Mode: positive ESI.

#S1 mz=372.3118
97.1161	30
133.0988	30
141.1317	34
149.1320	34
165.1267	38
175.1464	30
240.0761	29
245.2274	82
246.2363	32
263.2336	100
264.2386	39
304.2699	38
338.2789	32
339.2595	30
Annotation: Best ion formula, uncertain: C21H42NO4+. Some main peaks are unassigned, so the spectrum may be mixed. RT 7.3 min.

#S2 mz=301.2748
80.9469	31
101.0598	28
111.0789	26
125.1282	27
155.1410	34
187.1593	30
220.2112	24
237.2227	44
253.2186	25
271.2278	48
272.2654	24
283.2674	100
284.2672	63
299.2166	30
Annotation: Best ion formula, uncertain: C18H37O3+. Some main peaks are unassigned, so the spectrum may be mixed. RT 7.4 min.

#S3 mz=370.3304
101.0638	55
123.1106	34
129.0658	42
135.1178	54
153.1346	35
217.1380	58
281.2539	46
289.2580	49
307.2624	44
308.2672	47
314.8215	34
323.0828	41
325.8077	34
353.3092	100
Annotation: Composition C20H45NNaO3+; not identified further. This ion alone may not settle the call. Some main peaks are unassigned, so the spectrum may be mixed. RT 8.3 min.

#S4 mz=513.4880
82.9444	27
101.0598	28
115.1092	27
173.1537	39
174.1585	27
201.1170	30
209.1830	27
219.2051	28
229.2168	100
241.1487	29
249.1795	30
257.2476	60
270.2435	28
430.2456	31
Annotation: Best ion formula, uncertain: C32H65O4+. Some main peaks are unassigned, so the spectrum may be mixed. RT 8.5 min.

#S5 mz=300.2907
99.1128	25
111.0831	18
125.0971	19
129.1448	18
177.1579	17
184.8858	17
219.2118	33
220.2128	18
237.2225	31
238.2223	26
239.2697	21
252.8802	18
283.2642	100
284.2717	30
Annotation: Best ion formula, uncertain: C18H38NO2+. Some main peaks are unassigned, so the spectrum may be mixed. RT 8.7 min.

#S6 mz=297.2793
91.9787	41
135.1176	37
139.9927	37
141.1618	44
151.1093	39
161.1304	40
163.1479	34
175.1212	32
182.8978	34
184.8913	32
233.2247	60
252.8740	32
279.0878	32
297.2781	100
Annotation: Best ion formula, uncertain: C19H37O2+. Some main peaks are unassigned, so the spectrum may be mixed. RT 8.9 min.

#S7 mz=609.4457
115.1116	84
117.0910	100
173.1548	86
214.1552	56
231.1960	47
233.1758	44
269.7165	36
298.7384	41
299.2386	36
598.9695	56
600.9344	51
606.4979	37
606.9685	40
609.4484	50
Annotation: By mass alone: 173.1548 C10H21O2+. Ranked ion formulas (unconfirmed): C32H66O8P+, score 0.08. RT 9.1 min.

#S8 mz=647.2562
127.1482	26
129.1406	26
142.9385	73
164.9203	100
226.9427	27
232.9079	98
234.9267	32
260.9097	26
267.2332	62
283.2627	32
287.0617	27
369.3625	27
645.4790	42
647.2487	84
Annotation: By mass alone: 127.1482 C9H19+. RT 9.3 min.

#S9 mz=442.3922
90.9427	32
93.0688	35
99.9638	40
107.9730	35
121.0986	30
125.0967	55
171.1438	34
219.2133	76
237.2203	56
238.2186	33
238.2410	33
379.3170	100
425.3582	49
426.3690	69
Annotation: Best ion formula, uncertain: C26H52NO4+. A better scan would help confirm this. Some main peaks are unassigned, so the spectrum may be mixed. RT 9.3 min.

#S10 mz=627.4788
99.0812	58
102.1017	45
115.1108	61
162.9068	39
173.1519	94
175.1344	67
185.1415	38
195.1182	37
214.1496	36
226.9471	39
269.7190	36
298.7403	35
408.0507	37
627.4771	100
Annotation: By mass alone: 102.1017 C4H12N3+. RT 9.4 min.

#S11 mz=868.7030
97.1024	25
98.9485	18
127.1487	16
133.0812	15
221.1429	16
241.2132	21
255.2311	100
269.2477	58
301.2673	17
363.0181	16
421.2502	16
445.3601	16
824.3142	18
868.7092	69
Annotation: By mass alone: 127.1487 C9H19+, 97.1024 C7H13+. RT 9.4 min.

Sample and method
Source: Homo sapiens
Acquired on: maXis
Treatment: personal products resumed
Method: C18 positive ESI, maXis Q-TOF
Material: skin swab, Face
Clinical group: healthy
Time: week 9
Study: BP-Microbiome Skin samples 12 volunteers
